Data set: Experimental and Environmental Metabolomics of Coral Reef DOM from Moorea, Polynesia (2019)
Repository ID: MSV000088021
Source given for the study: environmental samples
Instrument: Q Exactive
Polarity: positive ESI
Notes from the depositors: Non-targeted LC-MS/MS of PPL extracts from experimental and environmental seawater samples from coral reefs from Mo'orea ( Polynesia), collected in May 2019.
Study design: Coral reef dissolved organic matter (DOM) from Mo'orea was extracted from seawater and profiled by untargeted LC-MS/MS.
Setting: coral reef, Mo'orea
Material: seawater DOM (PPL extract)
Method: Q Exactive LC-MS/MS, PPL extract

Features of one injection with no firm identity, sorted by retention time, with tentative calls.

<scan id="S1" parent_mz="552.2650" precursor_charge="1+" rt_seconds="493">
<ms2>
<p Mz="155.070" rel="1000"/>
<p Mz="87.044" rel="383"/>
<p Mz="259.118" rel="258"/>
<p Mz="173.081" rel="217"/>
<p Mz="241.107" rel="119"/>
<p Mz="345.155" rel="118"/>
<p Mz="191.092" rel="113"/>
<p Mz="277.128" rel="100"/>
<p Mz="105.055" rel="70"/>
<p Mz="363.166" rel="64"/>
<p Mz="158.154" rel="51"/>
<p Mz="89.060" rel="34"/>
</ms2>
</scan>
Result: [M+NH4]+ of C24H38O13, probably CC(O)CC(=O)OC(C)CC(=O)OC(C)CC(=O)OC(C)CC(=O)OC(C)CC(=O)OC(C)CC(=O)O. Class: Carboxylic acids and derivatives. (p = 0.76).
Candidates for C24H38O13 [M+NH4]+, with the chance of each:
  0.76 CC(O)CC(=O)OC(C)CC(=O)OC(C)CC(=O)OC(C)CC(=O)OC(C)CC(=O)OC(C)CC(=O)O
  0.24 not listed
Peak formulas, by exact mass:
  m/z 363.166 C16H27O9+
  m/z 345.155 C16H25O8+
  m/z 277.128 C12H21O7+
  m/z 259.118 C12H19O6+
  m/z 241.107 C12H17O5+
  m/z 191.092 C8H15O5+
  m/z 173.081 C8H13O4+
  m/z 158.154 C9H20NO+
  m/z 155.070 C8H11O3+
  m/z 105.055 C4H9O3+
  m/z 87.044 C4H7O2+

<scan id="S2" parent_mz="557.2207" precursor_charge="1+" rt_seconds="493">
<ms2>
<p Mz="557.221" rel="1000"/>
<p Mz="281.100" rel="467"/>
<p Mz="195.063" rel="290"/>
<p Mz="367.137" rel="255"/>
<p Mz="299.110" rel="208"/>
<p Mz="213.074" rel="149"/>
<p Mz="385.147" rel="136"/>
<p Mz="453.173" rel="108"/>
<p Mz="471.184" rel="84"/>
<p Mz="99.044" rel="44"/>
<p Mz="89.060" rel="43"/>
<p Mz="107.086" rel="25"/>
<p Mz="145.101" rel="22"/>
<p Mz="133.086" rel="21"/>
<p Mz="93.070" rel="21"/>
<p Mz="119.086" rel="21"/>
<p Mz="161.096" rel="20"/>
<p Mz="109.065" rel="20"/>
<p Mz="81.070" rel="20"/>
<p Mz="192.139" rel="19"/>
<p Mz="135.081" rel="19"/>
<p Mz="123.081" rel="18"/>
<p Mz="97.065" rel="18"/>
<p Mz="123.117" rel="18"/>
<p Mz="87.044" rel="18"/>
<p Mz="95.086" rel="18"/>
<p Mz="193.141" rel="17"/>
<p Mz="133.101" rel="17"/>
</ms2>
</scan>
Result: [M+Na]+ of C24H38O13, probably CC(O)CC(=O)OC(C)CC(=O)OC(C)CC(=O)OC(C)CC(=O)OC(C)CC(=O)OC(C)CC(=O)O. Class: Carboxylic acids and derivatives. (p = 0.77).
Candidates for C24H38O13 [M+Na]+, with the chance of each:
  0.77 CC(O)CC(=O)OC(C)CC(=O)OC(C)CC(=O)OC(C)CC(=O)OC(C)CC(=O)OC(C)CC(=O)O
  0.23 not listed
Peak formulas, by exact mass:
  m/z 557.221 precursor
  m/z 471.184 C20H32NaO11+ loss of C4H6O2
  m/z 453.173 C20H30NaO10+
  m/z 385.147 C16H26NaO9+
  m/z 367.137 C16H24NaO8+
  m/z 299.110 C12H20NaO7+
  m/z 281.100 C12H18NaO6+
  m/z 213.074 C8H14NaO5+
  m/z 195.063 C8H12NaO4+
  m/z 161.096 C11H13O+
  m/z 145.101 C11H13+
  m/z 133.086 C6H13O3+ from *C(C)OC(=O)CC(C)O
  m/z 119.086 C9H11+
  m/z 109.065 C7H9O+
  m/z 107.086 C8H11+
  m/z 99.044 C5H7O2+
  m/z 93.070 C7H9+
  m/z 89.060 C4H9O2+
  m/z 81.070 C6H9+

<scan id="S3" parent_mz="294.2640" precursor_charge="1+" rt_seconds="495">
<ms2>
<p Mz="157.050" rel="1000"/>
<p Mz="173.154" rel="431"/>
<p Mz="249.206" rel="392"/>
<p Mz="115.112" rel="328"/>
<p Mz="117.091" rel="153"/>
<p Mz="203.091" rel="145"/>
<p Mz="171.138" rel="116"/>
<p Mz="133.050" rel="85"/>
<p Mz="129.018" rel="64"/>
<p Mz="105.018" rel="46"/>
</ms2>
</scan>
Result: C15H36NO4+; most likely C15H32O4 as [M+NH4]+. No structure assigned.

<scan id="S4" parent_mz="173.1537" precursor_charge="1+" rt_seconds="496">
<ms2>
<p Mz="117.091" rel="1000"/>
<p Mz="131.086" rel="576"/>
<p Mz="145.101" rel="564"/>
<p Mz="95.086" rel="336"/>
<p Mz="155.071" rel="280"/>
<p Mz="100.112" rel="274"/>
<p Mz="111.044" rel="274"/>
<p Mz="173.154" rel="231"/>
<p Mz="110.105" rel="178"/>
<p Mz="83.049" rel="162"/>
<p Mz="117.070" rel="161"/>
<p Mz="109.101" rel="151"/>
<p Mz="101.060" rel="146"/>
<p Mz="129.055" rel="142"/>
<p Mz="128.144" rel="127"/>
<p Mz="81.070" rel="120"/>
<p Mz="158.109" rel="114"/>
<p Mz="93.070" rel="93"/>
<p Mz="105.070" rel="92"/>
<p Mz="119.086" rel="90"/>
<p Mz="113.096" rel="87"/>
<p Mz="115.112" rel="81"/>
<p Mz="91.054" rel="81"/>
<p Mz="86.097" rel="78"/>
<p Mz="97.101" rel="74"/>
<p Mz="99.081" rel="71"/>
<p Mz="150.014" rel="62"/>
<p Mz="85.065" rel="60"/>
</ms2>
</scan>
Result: C10H21O2+; most likely C10H20O2 as [M+H]+. No structure assigned.

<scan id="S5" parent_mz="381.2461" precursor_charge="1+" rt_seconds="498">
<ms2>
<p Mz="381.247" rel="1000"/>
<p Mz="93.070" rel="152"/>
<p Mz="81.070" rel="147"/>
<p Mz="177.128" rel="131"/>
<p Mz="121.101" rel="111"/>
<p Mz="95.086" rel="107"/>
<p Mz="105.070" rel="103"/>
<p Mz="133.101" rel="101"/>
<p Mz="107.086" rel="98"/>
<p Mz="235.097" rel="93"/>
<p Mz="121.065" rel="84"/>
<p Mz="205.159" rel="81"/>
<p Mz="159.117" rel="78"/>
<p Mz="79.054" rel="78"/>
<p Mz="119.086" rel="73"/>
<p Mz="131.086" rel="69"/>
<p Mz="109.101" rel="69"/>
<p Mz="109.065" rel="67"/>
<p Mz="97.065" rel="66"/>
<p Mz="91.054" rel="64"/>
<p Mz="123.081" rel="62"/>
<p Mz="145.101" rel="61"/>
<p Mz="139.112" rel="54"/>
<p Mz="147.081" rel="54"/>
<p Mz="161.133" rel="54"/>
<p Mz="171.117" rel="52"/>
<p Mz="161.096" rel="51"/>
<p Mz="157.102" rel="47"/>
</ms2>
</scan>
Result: Small ions: 171.117 C13H15+, 161.133 C12H17+, 159.117 C12H15+, 157.102 C12H13+, 145.101 C11H13+, 139.112 C9H15O+, 133.101 C10H13+, 131.086 C10H11+, 123.081 C8H11O+, 121.101 C9H13+, 121.065 C8H9O+, 119.086 C9H11+, 109.101 C8H13+, 109.065 C7H9O+, 107.086 C8H11+, 105.070 C8H9+, 97.065 C6H9O+, 95.086 C7H11+, 93.070 C7H9+, 91.054 C7H7+, 81.070 C6H9+, 79.054 C6H7+. Ranked ion formulas (unconfirmed): C22H37O3S+ (95% of fragment height).

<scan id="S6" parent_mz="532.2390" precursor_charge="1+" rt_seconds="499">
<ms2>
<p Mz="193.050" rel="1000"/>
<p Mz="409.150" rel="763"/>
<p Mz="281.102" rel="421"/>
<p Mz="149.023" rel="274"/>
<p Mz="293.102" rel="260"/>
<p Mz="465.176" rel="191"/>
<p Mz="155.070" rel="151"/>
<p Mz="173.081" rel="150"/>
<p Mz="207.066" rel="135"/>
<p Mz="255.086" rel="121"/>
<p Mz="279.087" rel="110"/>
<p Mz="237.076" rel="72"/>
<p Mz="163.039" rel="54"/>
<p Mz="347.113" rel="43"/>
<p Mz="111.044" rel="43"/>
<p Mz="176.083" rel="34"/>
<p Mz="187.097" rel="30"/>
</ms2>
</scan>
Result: Ion formula probably C24H38NO12+. (p = 0.56).
Peak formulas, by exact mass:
  m/z 465.176 C23H29O10+ loss of CH9NO2
  m/z 293.102 C15H17O6+
  m/z 281.102 C14H17O6+
  m/z 279.087 C14H15O6+
  m/z 255.086 C12H15O6+
  m/z 237.076 C12H13O5+
  m/z 207.066 C11H11O4+
  m/z 193.050 C10H9O4+
  m/z 173.081 C8H13O4+
  m/z 163.039 C9H7O3+
  m/z 155.070 C8H11O3+
  m/z 149.023 C8H5O3+
  m/z 111.044 C6H7O2+

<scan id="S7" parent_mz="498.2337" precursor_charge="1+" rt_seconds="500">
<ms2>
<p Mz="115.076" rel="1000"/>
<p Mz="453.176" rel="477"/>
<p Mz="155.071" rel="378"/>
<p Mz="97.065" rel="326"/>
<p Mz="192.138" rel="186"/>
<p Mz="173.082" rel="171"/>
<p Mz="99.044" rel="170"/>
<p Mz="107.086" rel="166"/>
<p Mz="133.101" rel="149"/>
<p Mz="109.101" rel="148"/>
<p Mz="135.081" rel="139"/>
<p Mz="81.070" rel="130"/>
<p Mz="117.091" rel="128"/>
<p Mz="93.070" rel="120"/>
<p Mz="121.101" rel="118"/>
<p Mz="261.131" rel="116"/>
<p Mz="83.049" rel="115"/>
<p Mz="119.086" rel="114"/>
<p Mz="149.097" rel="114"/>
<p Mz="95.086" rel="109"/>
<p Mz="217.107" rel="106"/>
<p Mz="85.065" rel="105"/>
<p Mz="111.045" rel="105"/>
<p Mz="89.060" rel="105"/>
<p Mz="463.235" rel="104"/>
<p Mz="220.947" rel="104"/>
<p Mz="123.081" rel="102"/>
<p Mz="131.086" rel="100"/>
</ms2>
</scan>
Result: Ion formula probably C24H36NO10+. (p = 0.75).
Peak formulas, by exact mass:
  m/z 453.176 C22H29O10+ loss of C2H7N
  m/z 217.107 C10H17O5+
  m/z 192.138 C12H18NO+
  m/z 173.082 C8H13O4+
  m/z 155.071 C8H11O3+
  m/z 149.097 C10H13O+
  m/z 135.081 C9H11O+
  m/z 133.101 C10H13+
  m/z 131.086 C10H11+
  m/z 123.081 C8H11O+
  m/z 121.101 C9H13+
  m/z 119.086 C9H11+
  m/z 117.091 C6H13O2+
  m/z 115.076 C6H11O2+
  m/z 111.045 C6H7O2+
  m/z 109.101 C8H13+
  m/z 107.086 C8H11+
  m/z 99.044 C5H7O2+
  m/z 97.065 C6H9O+
  m/z 95.086 C7H11+
  m/z 93.070 C7H9+
  m/z 89.060 C4H9O2+
  m/z 85.065 C5H9O+
  m/z 83.049 C5H7O+
  m/z 81.070 C6H9+

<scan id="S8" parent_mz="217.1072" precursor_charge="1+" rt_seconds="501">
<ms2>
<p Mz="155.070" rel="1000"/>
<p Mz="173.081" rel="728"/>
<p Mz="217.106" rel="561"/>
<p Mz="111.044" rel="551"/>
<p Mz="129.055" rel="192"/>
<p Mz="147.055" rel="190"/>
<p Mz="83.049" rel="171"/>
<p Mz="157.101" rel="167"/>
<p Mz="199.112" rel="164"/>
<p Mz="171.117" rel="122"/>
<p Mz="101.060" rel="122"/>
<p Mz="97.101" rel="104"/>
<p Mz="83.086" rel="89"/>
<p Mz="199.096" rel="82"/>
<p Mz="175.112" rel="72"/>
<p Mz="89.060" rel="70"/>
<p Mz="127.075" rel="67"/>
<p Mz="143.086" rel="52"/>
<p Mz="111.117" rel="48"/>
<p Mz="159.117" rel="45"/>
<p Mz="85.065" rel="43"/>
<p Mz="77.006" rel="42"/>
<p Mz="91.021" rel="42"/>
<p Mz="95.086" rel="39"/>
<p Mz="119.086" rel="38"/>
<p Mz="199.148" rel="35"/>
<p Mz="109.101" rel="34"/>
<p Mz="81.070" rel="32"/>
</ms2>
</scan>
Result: Ranked ion formulas (unconfirmed): C10H17O5+ (67% of fragment height). If right, neutral C10H16O5, [M+H]+. Assuming C10H17O5+: main product ions: 199.096 C10H15O4+, 173.081 C8H13O4+, 155.070 C8H11O3+, 129.055 C6H9O3+, 127.075 C7H11O2+, 111.117 C8H15+, 111.044 C6H7O2+, 101.060 C5H9O2+, 97.101 C7H13+, 89.060 C4H9O2+, 85.065 C5H9O+, 83.086 C6H11+, 83.049 C5H7O+.

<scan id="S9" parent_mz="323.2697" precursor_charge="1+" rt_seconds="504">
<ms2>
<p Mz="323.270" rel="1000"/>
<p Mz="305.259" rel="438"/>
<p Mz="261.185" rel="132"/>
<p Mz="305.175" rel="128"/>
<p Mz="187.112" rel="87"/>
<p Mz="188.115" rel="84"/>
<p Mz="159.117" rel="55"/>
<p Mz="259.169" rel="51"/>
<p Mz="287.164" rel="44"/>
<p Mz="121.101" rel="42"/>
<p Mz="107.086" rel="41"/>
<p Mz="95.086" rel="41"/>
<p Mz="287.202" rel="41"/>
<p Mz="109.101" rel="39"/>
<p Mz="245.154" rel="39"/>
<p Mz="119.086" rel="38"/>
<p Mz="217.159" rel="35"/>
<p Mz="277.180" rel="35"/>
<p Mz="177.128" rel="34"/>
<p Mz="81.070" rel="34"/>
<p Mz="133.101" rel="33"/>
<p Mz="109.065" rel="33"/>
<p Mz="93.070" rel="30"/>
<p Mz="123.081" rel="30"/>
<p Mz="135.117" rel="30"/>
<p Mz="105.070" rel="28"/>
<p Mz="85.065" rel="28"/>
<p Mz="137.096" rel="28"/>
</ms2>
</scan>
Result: Ion formula probably C19H35N2O2+. (p = 0.71).
Peak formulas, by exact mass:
  m/z 323.270 precursor
  m/z 305.259 C19H33N2O+ loss of H2O
  m/z 177.128 C12H17O+
  m/z 159.117 C12H15+
  m/z 137.096 C9H13O+
  m/z 135.117 C10H15+
  m/z 133.101 C10H13+
  m/z 123.081 C8H11O+
  m/z 121.101 C9H13+
  m/z 119.086 C9H11+
  m/z 109.101 C8H13+
  m/z 109.065 C7H9O+
  m/z 107.086 C8H11+
  m/z 105.070 C8H9+
  m/z 95.086 C7H11+
  m/z 93.070 C7H9+
  m/z 85.065 C5H9O+
  m/z 81.070 C6H9+

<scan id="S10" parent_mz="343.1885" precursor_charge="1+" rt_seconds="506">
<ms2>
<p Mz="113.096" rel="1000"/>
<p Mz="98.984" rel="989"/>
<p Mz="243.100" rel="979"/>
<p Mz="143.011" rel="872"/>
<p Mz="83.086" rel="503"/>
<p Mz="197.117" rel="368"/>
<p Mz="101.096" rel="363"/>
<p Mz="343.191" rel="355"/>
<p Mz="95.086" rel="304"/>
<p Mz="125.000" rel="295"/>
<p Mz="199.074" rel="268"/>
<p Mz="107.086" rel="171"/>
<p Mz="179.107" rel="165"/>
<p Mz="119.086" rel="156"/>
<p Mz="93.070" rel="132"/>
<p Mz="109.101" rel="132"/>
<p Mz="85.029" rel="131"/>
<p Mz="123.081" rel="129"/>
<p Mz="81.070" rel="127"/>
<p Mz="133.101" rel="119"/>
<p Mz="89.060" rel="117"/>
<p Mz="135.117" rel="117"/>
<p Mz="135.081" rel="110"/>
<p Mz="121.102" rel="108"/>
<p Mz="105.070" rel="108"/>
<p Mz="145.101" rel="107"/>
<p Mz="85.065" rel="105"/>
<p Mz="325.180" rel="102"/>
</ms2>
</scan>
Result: Ion formula probably C14H32O7P+. (p = 0.75).
Peak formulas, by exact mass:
  m/z 343.191 precursor
  m/z 243.100 C8H20O6P+
  m/z 199.074 C6H16O5P+
  m/z 197.117 C11H17O3+
  m/z 179.107 C11H15O2+
  m/z 145.101 C11H13+
  m/z 143.011 C2H8O5P+
  m/z 135.117 C10H15+
  m/z 135.081 C9H11O+
  m/z 133.101 C10H13+
  m/z 125.000 C2H6O4P+
  m/z 123.081 C8H11O+
  m/z 121.102 C9H13+
  m/z 119.086 C9H11+
  m/z 113.096 C7H13O+
  m/z 109.101 C8H13+
  m/z 107.086 C8H11+
  m/z 105.070 C8H9+
  m/z 101.096 C6H13O+
  m/z 98.984 H4O4P+
  m/z 95.086 C7H11+
  m/z 93.070 C7H9+
  m/z 89.060 C4H9O2+
  m/z 85.065 C5H9O+
  m/z 85.029 C4H5O2+
  m/z 83.086 C6H11+
  m/z 81.070 C6H9+

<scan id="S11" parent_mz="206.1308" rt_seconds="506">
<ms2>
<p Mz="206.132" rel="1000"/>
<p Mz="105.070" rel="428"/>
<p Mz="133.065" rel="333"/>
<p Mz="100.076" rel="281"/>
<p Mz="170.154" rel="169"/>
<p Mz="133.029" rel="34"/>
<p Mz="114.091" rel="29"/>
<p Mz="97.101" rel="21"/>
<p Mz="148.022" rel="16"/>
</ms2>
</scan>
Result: Precursor loses HCl to 170.154. Small ions: 170.154 C10H20NO+, 114.091 C6H12NO+, 105.070 C8H9+, 100.076 C5H10NO+.

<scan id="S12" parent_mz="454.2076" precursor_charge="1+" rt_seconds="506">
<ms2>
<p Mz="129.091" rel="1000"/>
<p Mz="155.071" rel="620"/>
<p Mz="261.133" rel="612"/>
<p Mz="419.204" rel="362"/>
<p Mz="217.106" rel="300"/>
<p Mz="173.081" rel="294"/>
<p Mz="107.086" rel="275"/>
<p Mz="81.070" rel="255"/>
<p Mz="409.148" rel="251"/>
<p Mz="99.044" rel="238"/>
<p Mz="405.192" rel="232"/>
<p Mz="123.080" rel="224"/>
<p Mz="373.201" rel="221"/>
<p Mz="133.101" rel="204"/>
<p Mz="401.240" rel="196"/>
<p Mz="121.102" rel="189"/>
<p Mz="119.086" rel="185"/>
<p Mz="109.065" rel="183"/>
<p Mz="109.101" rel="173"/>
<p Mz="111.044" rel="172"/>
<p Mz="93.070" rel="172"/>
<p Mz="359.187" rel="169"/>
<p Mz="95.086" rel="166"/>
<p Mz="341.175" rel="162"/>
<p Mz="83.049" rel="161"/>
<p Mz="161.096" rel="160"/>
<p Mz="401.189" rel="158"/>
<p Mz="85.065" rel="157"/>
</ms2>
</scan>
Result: C22H32NO9+; most likely C22H28O9 as [M+NH4]+. No structure assigned. A better scan would help confirm this. (p = 0.84).
Peak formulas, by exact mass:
  m/z 359.187 C21H27O5+ loss of CH5NO4
  m/z 341.175 C21H25O4+
  m/z 261.133 C12H21O6+
  m/z 173.081 C8H13O4+
  m/z 161.096 C11H13O+
  m/z 155.071 C8H11O3+
  m/z 133.101 C10H13+
  m/z 129.091 C7H13O2+
  m/z 123.080 C8H11O+
  m/z 121.102 C9H13+
  m/z 119.086 C9H11+
  m/z 111.044 C6H7O2+
  m/z 109.101 C8H13+
  m/z 109.065 C7H9O+
  m/z 107.086 C8H11+
  m/z 99.044 C5H7O2+
  m/z 95.086 C7H11+
  m/z 93.070 C7H9+
  m/z 85.065 C5H9O+
  m/z 83.049 C5H7O+
  m/z 81.070 C6H9+

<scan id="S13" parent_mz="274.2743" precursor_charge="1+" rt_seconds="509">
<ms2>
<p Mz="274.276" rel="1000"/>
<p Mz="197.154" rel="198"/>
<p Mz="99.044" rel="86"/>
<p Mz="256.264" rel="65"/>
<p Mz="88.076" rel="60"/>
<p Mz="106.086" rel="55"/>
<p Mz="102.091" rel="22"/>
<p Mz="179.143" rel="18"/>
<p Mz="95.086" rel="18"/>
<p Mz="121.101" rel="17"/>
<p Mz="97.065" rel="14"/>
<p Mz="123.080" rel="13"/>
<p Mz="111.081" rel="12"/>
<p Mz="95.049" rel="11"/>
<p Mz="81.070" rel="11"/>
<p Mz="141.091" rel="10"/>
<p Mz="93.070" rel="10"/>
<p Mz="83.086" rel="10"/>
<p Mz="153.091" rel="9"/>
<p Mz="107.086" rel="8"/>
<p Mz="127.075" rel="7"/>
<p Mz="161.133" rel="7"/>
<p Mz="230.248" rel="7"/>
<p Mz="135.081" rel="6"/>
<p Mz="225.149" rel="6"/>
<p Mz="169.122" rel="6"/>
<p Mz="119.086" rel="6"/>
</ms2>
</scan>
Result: The ion is C16H36NO2+.

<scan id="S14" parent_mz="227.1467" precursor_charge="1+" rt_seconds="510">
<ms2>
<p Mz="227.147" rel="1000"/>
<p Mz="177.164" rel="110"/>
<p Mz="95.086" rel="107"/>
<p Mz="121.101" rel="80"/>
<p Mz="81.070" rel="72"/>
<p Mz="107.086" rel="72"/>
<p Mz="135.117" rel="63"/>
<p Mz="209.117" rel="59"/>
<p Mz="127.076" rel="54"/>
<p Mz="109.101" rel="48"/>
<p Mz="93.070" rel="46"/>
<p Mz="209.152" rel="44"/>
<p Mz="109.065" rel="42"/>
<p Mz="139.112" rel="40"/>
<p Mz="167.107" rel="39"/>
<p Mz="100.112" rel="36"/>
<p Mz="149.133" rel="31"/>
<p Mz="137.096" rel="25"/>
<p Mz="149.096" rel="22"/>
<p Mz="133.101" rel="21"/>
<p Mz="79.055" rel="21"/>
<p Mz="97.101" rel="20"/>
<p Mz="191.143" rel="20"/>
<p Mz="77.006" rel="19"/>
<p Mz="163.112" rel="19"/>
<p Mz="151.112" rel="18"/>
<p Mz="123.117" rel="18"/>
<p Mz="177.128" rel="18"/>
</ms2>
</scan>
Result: C13H23OS+; most likely C13H22OS as [M+H]+. No structure assigned. (p = 0.83).
Peak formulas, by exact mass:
  m/z 227.147 precursor
  m/z 191.143 C13H19O+ loss of H4S
  m/z 177.164 C13H21+ loss of H2OS
  m/z 177.128 C12H17O+ loss of CH6S
  m/z 163.112 C11H15O+ loss of C2H8S
  m/z 151.112 C10H15O+ loss of C3H8S
  m/z 149.133 C11H17+ loss of C2H6OS
  m/z 149.096 C10H13O+ loss of C3H10S
  m/z 139.112 C9H15O+ loss of C4H8S
  m/z 137.096 C9H13O+ loss of C4H10S
  m/z 135.117 C10H15+ loss of C3H8OS
  m/z 133.101 C10H13+ loss of C3H10OS
  m/z 123.117 C9H15+
  m/z 121.101 C9H13+
  m/z 109.101 C8H13+
  m/z 109.065 C7H9O+
  m/z 107.086 C8H11+
  m/z 97.101 C7H13+
  m/z 95.086 C7H11+
  m/z 93.070 C7H9+
  m/z 81.070 C6H9+
  m/z 79.055 C6H7+
  m/z 77.006 C2H5OS+

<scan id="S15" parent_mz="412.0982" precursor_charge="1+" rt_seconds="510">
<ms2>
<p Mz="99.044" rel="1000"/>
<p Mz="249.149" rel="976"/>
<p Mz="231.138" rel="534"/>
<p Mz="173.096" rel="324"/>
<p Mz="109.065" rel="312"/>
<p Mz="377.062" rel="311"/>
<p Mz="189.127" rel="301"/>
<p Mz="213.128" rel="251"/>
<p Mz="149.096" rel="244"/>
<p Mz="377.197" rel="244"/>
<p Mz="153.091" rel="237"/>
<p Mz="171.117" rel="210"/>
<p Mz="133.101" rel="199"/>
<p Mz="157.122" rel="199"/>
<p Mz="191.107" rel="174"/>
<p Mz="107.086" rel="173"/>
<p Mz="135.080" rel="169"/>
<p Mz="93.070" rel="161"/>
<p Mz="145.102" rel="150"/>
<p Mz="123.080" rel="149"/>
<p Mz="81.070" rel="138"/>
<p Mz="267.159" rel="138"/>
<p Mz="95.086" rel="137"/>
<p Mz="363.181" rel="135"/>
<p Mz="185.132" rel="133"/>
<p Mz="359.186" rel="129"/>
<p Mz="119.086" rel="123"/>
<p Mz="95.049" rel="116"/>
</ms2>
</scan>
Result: Precursor loses H2O + NH3 to 377.062. Small ions: 171.117 C13H15+, 157.122 C9H17O2+, 153.091 C9H13O2+, 149.096 C10H13O+, 145.102 C11H13+, 135.080 C9H11O+, 133.101 C10H13+, 123.080 C8H11O+, 119.086 C9H11+, 109.065 C7H9O+, 107.086 C8H11+, 99.044 C5H7O2+, 95.086 C7H11+, 95.049 C6H7O+, 93.070 C7H9+, 81.070 C6H9+. Ranked ion formulas (unconfirmed): C12H24NNaO11P+ (95% of fragment height).

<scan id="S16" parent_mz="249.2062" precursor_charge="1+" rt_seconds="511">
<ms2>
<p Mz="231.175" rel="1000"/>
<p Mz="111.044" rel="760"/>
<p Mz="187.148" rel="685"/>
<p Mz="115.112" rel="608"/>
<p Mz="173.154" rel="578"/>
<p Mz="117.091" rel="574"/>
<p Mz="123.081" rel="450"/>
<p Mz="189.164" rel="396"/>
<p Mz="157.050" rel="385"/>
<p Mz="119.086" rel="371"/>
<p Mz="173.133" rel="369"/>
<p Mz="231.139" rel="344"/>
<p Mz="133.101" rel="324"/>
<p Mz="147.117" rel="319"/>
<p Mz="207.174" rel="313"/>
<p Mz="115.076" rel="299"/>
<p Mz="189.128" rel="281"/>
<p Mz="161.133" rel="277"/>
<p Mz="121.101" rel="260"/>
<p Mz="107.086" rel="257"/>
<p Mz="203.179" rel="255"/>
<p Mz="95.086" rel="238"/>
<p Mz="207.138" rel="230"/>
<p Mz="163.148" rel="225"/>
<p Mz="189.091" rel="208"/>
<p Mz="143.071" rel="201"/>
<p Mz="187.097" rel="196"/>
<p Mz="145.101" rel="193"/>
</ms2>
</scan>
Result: C13H29O4+; most likely C13H28O4 as [M+H]+. No structure assigned.

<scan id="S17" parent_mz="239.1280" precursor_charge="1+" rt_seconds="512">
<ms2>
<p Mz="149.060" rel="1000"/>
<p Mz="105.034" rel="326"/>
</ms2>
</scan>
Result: [M+H]+ of C13H18O4; best candidate, uncertain: 2-(2-ethoxyethoxy)ethyl benzoate, CCOCCOCCOC(=O)c1ccccc1. Class: Benzene and substituted derivatives. (p = 0.55).
Candidates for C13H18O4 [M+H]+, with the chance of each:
  0.55 2-(2-ethoxyethoxy)ethyl benzoate, CCOCCOCCOC(=O)c1ccccc1
  0.45 not listed
Peak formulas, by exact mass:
  m/z 149.060 C9H9O2+ loss of C4H10O2
  m/z 105.034 C7H5O+

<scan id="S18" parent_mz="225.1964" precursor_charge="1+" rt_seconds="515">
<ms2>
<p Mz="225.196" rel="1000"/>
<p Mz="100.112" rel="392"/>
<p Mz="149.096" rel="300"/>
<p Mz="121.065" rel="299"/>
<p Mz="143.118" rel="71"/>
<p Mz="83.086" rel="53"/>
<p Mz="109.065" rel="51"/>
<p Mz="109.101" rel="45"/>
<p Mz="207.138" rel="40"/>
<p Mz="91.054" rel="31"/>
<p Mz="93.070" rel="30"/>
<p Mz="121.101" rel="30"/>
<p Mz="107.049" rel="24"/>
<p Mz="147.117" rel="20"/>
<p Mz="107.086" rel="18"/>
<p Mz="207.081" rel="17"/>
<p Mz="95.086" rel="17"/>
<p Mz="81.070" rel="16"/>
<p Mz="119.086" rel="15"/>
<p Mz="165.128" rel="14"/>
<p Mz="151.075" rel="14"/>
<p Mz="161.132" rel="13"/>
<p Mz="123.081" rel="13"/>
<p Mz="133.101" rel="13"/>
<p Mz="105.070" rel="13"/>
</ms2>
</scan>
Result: [M+H]+ of C13H24N2O; probably Dicyclohexylurea, O=C(NC1CCCCC1)NC1CCCCC1 or a near isomer. (p = 0.78).
Candidates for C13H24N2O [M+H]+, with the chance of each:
  0.50 Dicyclohexylurea, O=C(NC1CCCCC1)NC1CCCCC1
  0.50 not listed
Peak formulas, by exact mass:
  m/z 225.196 precursor
  m/z 147.117 C11H15+ loss of C2H10N2O
  m/z 143.118 C7H15N2O+ loss of C6H10
  m/z 121.101 C9H13+
  m/z 121.065 C8H9O+
  m/z 109.101 C8H13+
  m/z 109.065 C7H9O+
  m/z 107.086 C8H11+
  m/z 107.049 C7H7O+
  m/z 100.112 C6H14N+
  m/z 95.086 C7H11+
  m/z 93.070 C7H9+
  m/z 91.054 C7H7+
  m/z 83.086 C6H11+

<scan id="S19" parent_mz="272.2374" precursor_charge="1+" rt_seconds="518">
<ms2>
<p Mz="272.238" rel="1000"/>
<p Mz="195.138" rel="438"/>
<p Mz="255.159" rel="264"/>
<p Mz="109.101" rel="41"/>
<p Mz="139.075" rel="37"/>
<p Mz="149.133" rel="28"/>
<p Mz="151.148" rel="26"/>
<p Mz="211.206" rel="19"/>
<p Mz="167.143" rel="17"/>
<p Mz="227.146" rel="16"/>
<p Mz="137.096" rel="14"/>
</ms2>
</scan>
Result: Small ions: 151.148 C11H19+, 149.133 C11H17+, 109.101 C8H13+.
